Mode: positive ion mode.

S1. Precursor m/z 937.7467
dominant, > 50 % | 807.6109 [C49H84NaO7+], 808.6177 [C49H85NaO7+•]
major, 15–50 % | 207.0990 [C10H16NaO3+], 525.3661, 809.6373, 849.6539, 937.7451 [C57H102NaO8+ (precursor)]
minor, 4–15 % | 81.0705 [C6H9+], 83.0860 [C6H11+], 93.0703 [C7H9+], 95.0860 [C7H11+], 97.1016 [C7H13+], 109.1015 [C8H13+], 115.0757 [C6H11O2+], 117.0912 [C6H13O2+], 121.1014, 135.1171 [C10H15+], 473.3596 [C28H50NaO4+], 526.3570, 527.3834, 623.5007 [C39H68NaO4+], 625.5168 [C39H70NaO4+], 655.4904 [C39H68NaO6+], 656.4941, 697.5417 [C44H73O6+], 850.6605, 919.7349 [C57H100NaO7+], 920.7353
Result: C57H102NaO8+; most likely C57H102O8 as [M+Na]+. No structure assigned. Estimated probability 0.88. RT = 448 s

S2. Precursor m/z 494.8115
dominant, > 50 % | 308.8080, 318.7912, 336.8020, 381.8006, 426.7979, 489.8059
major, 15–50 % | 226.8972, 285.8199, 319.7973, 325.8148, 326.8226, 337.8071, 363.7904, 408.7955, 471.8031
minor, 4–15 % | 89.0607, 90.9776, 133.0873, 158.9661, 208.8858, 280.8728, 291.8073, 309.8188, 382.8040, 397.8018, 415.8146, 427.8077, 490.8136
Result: Reads as inorganic or metal-containing ion. Estimated probability 0.80. RT = 441 s

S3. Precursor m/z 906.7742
dominant, > 50 % | 81.0704 [C6H9+], 93.0704 [C7H9+], 95.0860 [C7H11+], 109.1015 [C8H13+], 577.5190 [C37H69O4+]
major, 15–50 % | 79.0547 [C6H7+], 83.0861 [C6H11+], 85.1026, 91.0555, 97.1017 [C7H13+], 107.0870, 119.0869, 121.1016, 123.1182, 135.1167 [C10H15+], 147.1185, 149.1341, 261.2208 [C18H29O+], 277.2211, 313.2775 [C22H35N+•], 573.4885 [C37H65O4+], 574.5032 [C33H68NO6+], 575.5120, 576.5157, 578.5329, 589.4931, 599.5010, 615.5112
Result: Ion formula probably C55H104NO8+. Estimated probability 0.54. RT = 449 s

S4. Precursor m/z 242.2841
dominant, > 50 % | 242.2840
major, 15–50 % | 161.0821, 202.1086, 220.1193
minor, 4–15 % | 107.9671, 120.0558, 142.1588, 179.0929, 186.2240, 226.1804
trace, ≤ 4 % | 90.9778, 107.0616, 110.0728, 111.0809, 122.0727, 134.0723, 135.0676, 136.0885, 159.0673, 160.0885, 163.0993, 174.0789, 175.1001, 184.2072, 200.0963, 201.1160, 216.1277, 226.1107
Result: Ion formula probably C16H36N+. RT = 442 s

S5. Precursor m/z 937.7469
dominant, > 50 % | 807.6106 [C49H84NaO7+], 808.6175 [C49H85NaO7+•]
major, 15–50 % | 81.0704 [C6H9+], 95.0861 [C7H11+], 207.0991 [C10H16NaO3+], 525.3661, 809.6314, 849.6568 [C52H90NaO7+], 937.7461 [C57H102NaO8+ (precursor)]
minor, 4–15 % | 79.0549 [C6H7+], 83.0861 [C6H11+], 93.0704 [C7H9+], 97.0651 [C6H9O+], 109.1014 [C8H13+], 115.0755 [C6H11O2+], 117.0913 [C6H13O2+], 121.1013, 135.1170 [C10H15+], 473.3608 [C28H50NaO4+], 526.3564, 527.3831, 623.4999 [C39H68NaO4+], 625.5136, 655.4915, 697.5411 [C44H73O6+], 850.6615, 919.7353 [C57H100NaO7+], 920.7356
Result: C57H102NaO8+; most likely C57H102O8 as [M+Na]+. No structure assigned. Estimated probability 0.88. RT = 442 s

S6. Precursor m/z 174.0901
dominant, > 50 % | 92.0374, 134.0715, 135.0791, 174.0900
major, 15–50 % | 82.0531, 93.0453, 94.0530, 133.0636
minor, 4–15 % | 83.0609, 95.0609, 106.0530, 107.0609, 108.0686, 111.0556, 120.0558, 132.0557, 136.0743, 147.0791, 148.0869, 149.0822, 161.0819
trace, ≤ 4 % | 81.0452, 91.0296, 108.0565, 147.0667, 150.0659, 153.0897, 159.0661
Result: Low-mass fragments fit 161.0819 C8H9N4+, 134.0715 C7H8N3+, 132.0557 C7H6N3+, 120.0558 C6H6N3+, 107.0609 C6H7N2+. No formula scored well. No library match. RT = 442 s

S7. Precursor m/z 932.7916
dominant, > 50 % | 81.0704 [C6H9+], 95.0860 [C7H11+], 109.1015 [C8H13+], 599.5034 [C39H67O4+], 601.5190 [C39H69O4+]
major, 15–50 % | 79.0548 [C6H7+], 83.0861 [C6H11+], 91.0547 [C7H7+], 93.0703 [C7H9+], 97.1016 [C7H13+], 107.0858 [C8H11+], 119.0857 [C9H11+], 121.1013, 123.1171 [C9H15+], 133.1014 [C10H13+], 135.1168 [C10H15+], 149.1343, 261.2214 [C18H29O+], 339.2880, 600.5020, 602.5224, 603.5314, 615.4977 [C39H67O5+]
minor, 4–15 % | 139.1118 [C9H15O+], 163.1478 [C12H19+], 265.2519 [C18H33O+], 277.2160 [C18H29O2+], 616.4985
Result: Ion formula probably C57H106NO8+. Estimated probability 0.56. RT = 438 s

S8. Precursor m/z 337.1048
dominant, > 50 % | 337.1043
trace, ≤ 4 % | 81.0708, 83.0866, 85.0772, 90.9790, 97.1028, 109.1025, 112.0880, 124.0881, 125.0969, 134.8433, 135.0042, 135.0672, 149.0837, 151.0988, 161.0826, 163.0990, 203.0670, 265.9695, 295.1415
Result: Ion formula probably C18H18NaO5+. This scan alone may not settle the call. RT = 441 s

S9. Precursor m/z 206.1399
dominant, > 50 % | 115.9643, 124.0871 [C6H10N3+], 137.0820 [C6H9N4+], 164.0952, 165.1133 [C8H13N4+], 206.1397 [C10H16N5+ (precursor)]
major, 15–50 % | 83.0609 [C4H7N2+], 95.0608 [C5H7N2+], 97.0765 [C5H9N2+], 98.0716 [C4H8N3+], 109.0763 [C6H9N2+], 110.0717 [C5H8N3+], 111.0796, 111.0918 [C6H11N2+], 112.0873 [C5H10N3+], 113.9641, 122.0714 [C6H8N3+], 123.0932, 133.9745, 136.0868 [C7H10N3+], 148.0866 [C8H10N3+], 150.1024 [C8H12N3+], 161.0820 [C8H9N4+], 163.0977 [C8H11N4+], 164.1178 [C9H14N3+], 165.0790, 179.0926, 189.1131 [C10H13N4+]
Result: Ion formula probably C10H16N5+. Estimated probability 0.68. RT = 445 s

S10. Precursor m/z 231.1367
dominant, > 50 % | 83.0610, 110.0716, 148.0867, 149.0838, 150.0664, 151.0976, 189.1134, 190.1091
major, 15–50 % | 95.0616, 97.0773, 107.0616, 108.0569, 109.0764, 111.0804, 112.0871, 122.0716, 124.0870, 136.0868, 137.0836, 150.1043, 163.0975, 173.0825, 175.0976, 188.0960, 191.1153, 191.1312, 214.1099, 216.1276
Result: Neutral losses: NH3 to 214.1099. Low-mass fragments fit 173.0825 C9H9N4+, 163.0975 C8H11N4+, 151.0976 C7H11N4+, 148.0867 C8H10N3+, 136.0868 C7H10N3+, 124.0870 C6H10N3+, 122.0716 C6H8N3+, 112.0871 C5H10N3+, 111.0804 C7H11O+, 110.0716 C5H8N3+, 109.0764 C6H9N2+. Possible markers: 110.0716 (histidine immonium). No formula scored well. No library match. RT = 447 s

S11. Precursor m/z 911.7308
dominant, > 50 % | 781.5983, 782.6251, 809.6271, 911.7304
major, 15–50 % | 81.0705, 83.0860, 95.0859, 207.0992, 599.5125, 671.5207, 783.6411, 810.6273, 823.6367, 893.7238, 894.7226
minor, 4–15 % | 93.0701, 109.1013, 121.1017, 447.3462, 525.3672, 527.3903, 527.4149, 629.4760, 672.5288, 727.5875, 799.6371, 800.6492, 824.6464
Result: Ion formula probably C55H100NaO8+. This ion alone may not settle the call. RT = 438 s

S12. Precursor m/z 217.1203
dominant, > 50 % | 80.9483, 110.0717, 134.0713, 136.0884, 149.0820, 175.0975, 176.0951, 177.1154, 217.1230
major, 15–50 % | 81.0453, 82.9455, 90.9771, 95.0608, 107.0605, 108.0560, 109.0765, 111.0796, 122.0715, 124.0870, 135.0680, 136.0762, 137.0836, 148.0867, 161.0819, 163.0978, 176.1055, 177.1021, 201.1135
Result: Low-mass fragments fit 163.0978 C8H11N4+, 161.0819 C8H9N4+, 149.0820 C7H9N4+, 148.0867 C8H10N3+, 134.0713 C7H8N3+, 124.0870 C6H10N3+, 122.0715 C6H8N3+, 110.0717 C5H8N3+, 109.0765 C6H9N2+, 108.0560 C5H6N3+, 95.0608 C5H7N2+, 81.0453 C4H5N2+. Possible markers: 110.0717 (histidine immonium). No formula scored well. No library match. RT = 438 s

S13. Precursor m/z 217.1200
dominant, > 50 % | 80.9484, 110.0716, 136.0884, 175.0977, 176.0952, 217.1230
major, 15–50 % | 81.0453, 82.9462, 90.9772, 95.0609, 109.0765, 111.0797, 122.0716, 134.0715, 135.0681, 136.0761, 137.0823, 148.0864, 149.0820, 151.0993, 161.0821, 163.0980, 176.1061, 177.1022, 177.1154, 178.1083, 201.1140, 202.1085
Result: Low-mass fragments fit 163.0980 C8H11N4+, 161.0821 C8H9N4+, 149.0820 C7H9N4+, 148.0864 C8H10N3+, 137.0823 C6H9N4+, 134.0715 C7H8N3+, 122.0716 C6H8N3+, 110.0716 C5H8N3+, 109.0765 C6H9N2+, 95.0609 C5H7N2+, 81.0453 C4H5N2+. Possible markers: 110.0716 (histidine immonium). No formula scored well. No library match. RT = 445 s

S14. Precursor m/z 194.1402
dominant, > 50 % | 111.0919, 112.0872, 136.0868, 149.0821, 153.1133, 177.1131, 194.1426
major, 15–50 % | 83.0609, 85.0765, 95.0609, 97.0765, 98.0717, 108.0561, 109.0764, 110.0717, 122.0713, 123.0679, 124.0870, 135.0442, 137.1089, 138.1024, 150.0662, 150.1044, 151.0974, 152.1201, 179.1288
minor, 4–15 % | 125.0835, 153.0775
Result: Neutral losses: NH3 to 177.1131, C2H7N to 149.0821. Tentative formulas, best first: C9H16N5+ (score 0.85, explains 83%). Top candidate: [M+H]+ of C9H15N5. If C9H16N5+: peaks explained: 153.1133 C7H13N4+, 151.0974 C7H11N4+, 149.0821 C7H9N4+, 138.1024 C7H12N3+, 136.0868 C7H10N3+, 124.0870 C6H10N3+, 122.0713 C6H8N3+, 112.0872 C5H10N3+, 111.0919 C6H11N2+, 110.0717 C5H8N3+, 109.0764 C6H9N2+, 108.0561 C5H6N3+, 98.0717 C4H8N3+, 97.0765 C5H9N2+, 95.0609 C5H7N2+, 85.0765 C4H9N2+, 83.0609 C4H7N2+. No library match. RT = 441 s

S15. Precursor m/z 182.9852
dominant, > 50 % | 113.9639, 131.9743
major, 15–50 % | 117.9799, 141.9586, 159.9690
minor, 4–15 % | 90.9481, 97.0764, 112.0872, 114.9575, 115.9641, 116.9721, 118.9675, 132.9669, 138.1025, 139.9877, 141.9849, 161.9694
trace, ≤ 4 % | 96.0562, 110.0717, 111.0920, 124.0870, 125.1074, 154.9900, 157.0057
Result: Reads as inorganic or metal-containing ion. Estimated probability 0.80. RT = 449 s

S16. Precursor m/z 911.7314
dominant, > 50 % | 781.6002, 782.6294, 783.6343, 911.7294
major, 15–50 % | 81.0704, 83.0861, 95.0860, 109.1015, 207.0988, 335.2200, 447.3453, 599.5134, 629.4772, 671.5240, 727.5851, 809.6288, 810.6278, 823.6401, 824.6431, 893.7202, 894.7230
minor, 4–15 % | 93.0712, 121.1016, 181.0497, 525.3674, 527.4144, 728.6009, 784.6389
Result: Ion formula probably C55H100NaO8+. This ion alone may not settle the call. RT = 444 s

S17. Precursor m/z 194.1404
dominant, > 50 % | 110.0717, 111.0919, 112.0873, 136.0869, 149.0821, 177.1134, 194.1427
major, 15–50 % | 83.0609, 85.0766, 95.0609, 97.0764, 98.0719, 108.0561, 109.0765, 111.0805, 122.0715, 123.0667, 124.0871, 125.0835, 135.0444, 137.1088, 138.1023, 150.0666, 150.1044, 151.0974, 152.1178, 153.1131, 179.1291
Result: Neutral losses: NH3 to 177.1134, C2H7N to 149.0821. Tentative formulas, best first: C9H16N5+ (score 0.76, explains 92%). If C9H16N5+: fragments: 153.1131 C7H13N4+, 152.1178 C8H14N3+, 151.0974 C7H11N4+, 149.0821 C7H9N4+, 138.1023 C7H12N3+, 136.0869 C7H10N3+, 124.0871 C6H10N3+, 122.0715 C6H8N3+, 112.0873 C5H10N3+, 111.0919 C6H11N2+, 110.0717 C5H8N3+, 109.0765 C6H9N2+, 108.0561 C5H6N3+, 98.0719 C4H8N3+, 97.0764 C5H9N2+, 95.0609 C5H7N2+, 85.0766 C4H9N2+, 83.0609 C4H7N2+. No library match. RT = 447 s

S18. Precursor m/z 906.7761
dominant, > 50 % | 81.0705 [C6H9+], 95.0860 [C7H11+], 109.1015 [C8H13+], 121.1013, 573.4880 [C37H65O4+], 577.5186 [C37H69O4+]
major, 15–50 % | 79.0548 [C6H7+], 83.0861 [C6H11+], 85.1017 [C6H13+], 91.0556, 93.0704 [C7H9+], 97.1017 [C7H13+], 107.0857 [C8H11+], 123.1170 [C9H15+], 133.1016 [C10H13+], 135.1169 [C10H15+], 147.1171 [C11H15+], 149.1324 [C11H17+], 261.2210 [C18H29O+], 277.2199, 313.2733 [C19H37O3+], 339.2899 [C21H39O3+], 574.5009, 575.5044 [C37H67O4+], 576.5090, 578.5233, 599.5026, 603.5447
Result: Ion formula probably C55H104NO8+. RT = 443 s

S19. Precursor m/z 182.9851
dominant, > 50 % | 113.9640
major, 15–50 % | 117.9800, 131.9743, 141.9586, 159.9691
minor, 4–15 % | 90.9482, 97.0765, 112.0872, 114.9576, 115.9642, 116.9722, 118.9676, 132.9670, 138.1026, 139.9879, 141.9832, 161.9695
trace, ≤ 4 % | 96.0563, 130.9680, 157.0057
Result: Reads as inorganic or metal-containing ion. Estimated probability 0.80. RT = 443 s

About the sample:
Source given for the study: environmental samples
Mass spectrometer: Q-Exactive
Preparation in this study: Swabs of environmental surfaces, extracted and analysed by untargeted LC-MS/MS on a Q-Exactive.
Setting: human habitat
Material: environmental swab
Data set: MS Human Habitat Group 2
Keywords: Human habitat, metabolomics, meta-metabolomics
